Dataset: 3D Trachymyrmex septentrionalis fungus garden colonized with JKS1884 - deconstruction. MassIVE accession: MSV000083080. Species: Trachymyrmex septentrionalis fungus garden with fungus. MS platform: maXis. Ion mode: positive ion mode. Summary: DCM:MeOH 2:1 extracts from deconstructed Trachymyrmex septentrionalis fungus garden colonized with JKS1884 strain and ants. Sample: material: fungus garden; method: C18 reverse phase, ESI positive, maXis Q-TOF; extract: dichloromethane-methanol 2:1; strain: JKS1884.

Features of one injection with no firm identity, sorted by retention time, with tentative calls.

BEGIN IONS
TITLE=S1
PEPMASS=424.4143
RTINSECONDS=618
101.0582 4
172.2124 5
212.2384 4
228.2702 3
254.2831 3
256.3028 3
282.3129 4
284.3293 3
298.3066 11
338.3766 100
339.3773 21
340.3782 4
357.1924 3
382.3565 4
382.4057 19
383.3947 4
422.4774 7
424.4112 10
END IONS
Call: Mass differences fit C2H2O to 382.4057. Ion formula probably C27H54NO2+. This scan alone may not settle the call.

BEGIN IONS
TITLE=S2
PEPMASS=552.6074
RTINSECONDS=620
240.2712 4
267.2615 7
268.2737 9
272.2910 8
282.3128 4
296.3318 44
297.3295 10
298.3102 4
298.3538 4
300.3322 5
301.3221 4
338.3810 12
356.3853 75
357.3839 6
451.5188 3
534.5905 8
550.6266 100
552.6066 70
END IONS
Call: Ion formula probably C37H78NO+.

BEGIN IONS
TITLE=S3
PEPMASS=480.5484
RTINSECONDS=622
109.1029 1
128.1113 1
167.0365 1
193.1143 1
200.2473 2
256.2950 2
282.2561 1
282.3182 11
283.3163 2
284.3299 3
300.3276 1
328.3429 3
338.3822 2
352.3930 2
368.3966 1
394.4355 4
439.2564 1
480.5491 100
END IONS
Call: Fragment formulas: 352.3930 C24H50N+, 284.3299 C19H42N+. Ion formula probably C33H70N+.
